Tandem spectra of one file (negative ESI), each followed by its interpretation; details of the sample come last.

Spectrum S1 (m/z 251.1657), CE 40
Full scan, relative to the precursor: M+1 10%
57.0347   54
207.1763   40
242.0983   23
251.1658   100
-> Ion C15H23O3-, likely [M-H]- of C15H24O3; structure open. Elutes at 11.6 min.
Annotated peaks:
- 251.1658 C15H23O3- (precursor)
- 207.1763 C14H23O- loss of CO2
- 57.0347 C3H5O- loss of C12H18O2
Chance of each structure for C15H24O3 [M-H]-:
- tricinonoic acid, C=C(C=CC(CCC(C)=O)C(C)C)CCC(=O)O, p=22%
- 7-methylidene-10-oxo-4-propan-2-ylundec-5-enoic acid, C=C(C=CC(CCC(=O)O)C(C)C)CCC(C)=O, p=6%
- C=C(C)C1CCC(C)(O)C1C1C(C(=O)O)C1(C)C, p=5%
- none of these, p=67%

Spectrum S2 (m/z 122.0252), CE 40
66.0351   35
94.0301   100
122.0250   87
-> Ion C6H4NO2-, likely [M-H]- of C6H5NO2; structure open. Elutes at 11.6 min.
Annotated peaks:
- 122.0250 C6H4NO2- (precursor)
- 94.0301 C5H4NO- loss of CO
- 66.0351 C4H4N- loss of C2O2
Chance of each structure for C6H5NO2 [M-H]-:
- 1H-pyrrole-2,5-dicarbaldehyde, O=Cc1ccc(C=O)[nH]1, p=8%
- 1H-pyrrole-2,4-dicarbaldehyde, O=Cc1c[nH]c(C=O)c1, p=5%
- none of these, p=87%

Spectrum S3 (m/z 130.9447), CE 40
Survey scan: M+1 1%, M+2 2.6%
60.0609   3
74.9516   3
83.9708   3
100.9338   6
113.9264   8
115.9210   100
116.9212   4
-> Likely inorganic or metal-containing ion. Elutes at 11.6 min.

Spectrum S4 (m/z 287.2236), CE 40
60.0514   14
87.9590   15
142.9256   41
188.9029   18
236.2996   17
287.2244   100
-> Tentative composition C16H31O4-. The spectrum may be mixed. Elutes at 11.6 min.

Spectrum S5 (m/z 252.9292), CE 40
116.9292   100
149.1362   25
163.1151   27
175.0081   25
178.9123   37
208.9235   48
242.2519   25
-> Likely inorganic or metal-containing ion. The spectrum may be mixed. Elutes at 11.7 min.

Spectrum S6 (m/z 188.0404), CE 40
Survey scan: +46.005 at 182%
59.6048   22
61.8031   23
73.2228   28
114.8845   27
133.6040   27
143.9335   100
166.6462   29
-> Likely inorganic or metal-containing ion. This scan alone may not settle the call. Elutes at 11.7 min.

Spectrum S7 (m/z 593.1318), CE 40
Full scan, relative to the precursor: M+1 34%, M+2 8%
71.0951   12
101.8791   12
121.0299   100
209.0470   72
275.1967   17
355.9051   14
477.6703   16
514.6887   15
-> Tentative composition C30H25O13-. Elutes at 11.7 min.
Annotated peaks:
- 209.0470 C10H9O5-
- 121.0299 C7H5O2-
Chance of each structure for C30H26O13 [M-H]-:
- O=C(O)c1ccc(C(=O)OCCOC(=O)c2ccc(C(=O)OCCOC(=O)c3ccc(C(=O)OCCO)cc3)cc2)cc1, p=13%
- none of these, p=87%

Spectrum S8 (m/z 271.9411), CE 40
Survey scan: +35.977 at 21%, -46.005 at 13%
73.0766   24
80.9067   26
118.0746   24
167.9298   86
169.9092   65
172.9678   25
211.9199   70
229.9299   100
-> Likely inorganic or metal-containing ion. Elutes at 11.7 min.

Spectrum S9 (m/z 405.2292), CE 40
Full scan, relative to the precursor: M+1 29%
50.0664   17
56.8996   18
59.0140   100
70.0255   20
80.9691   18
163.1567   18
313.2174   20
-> Tentative composition C23H33O6-. Elutes at 11.7 min.
Annotated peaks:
- 313.2174 C21H29O2- loss of C2H4O4
- 59.0140 C2H3O2-

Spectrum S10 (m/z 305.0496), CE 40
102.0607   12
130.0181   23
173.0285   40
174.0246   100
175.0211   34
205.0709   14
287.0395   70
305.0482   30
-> Precursor loses H2O to 287.0395. Tentative formulas, best first: C14H11FN2O3P- (score 0.64, explains 91%); C15H11ClFN2O2- (score 0.36, explains 91%). The first would be C14H12FN2O3P as [M-H]-. Elutes at 11.7 min.

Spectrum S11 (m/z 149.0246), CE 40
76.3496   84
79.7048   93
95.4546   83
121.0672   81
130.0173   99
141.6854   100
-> Tentative composition C8H5O3-. This scan alone may not settle the call. Much of the strong signal is not assigned to this ion. Elutes at 11.8 min.

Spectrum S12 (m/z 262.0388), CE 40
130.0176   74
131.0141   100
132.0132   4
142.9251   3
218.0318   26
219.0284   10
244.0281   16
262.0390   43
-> Likely metal adduct ion. Elutes at 11.8 min.

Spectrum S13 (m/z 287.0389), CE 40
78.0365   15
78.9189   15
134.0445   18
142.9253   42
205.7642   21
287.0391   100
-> Likely inorganic or metal-containing ion. Elutes at 11.8 min.

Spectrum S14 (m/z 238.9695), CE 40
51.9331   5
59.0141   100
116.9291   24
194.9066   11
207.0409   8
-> Tentative formulas, best first: C6H7O6S2- (score 0.32, explains 43%). The spectrum may be mixed. Elutes at 11.8 min.

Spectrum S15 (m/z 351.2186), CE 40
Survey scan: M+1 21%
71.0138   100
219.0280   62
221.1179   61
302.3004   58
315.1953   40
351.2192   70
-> Ion formula C20H31O5-; adduct and structure open. Elutes at 11.8 min.

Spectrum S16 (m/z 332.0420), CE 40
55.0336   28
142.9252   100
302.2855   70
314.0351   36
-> Likely inorganic or metal-containing ion. This scan alone may not settle the call. Elutes at 11.8 min.

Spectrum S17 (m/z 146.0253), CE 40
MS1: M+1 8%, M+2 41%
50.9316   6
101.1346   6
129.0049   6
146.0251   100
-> Ion C8H4NO2-, likely [M-H]- of C8H5NO2; structure open. Elutes at 11.8 min.

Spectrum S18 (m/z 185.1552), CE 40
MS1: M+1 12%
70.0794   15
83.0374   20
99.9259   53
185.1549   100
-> Ion formula C11H21O2-; adduct and structure open. Elutes at 11.8 min.

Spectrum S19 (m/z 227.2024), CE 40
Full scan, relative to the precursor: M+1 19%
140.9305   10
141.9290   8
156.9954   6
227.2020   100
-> Ion formula C14H27O2-; adduct and structure open. Elutes at 11.9 min.

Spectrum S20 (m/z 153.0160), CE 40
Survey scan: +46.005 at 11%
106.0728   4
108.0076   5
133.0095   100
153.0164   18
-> Tentative composition C8H3F2O-. Elutes at 11.9 min.

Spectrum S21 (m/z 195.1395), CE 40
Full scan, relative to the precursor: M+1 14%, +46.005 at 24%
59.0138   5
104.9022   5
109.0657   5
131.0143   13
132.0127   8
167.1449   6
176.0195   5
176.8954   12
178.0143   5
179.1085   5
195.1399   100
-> Tentative composition C12H19O2-. Elutes at 11.9 min.

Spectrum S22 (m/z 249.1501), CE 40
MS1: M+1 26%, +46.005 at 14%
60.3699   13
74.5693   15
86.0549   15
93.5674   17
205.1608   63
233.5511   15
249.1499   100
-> Ion formula C15H21O3-; adduct and structure open. This scan alone may not settle the call. Elutes at 11.9 min.

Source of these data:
Source: Mus musculus
Acquired on: Thermo Q Exactive HF hybrid Orbitrap
Preparation in this study: Cortex ground in liquid nitrogen, extracted with 80% methanol, diluted to 53% methanol, centrifuged. Reversed-phase UHPLC (Hypersil GOLD aQ) on Q Exactive HF, positive and negative modes; Compound Discoverer 3.1.
Study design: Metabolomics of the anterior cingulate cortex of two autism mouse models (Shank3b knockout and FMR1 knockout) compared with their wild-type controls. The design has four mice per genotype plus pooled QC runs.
Genotype: Shank3b knockout
Material: anterior cingulate cortex
Sample metadata: chromatography: Reversed phase; Thermo Hypersil GOLD aQ (100 x 2.1mm,1.9um)
Title: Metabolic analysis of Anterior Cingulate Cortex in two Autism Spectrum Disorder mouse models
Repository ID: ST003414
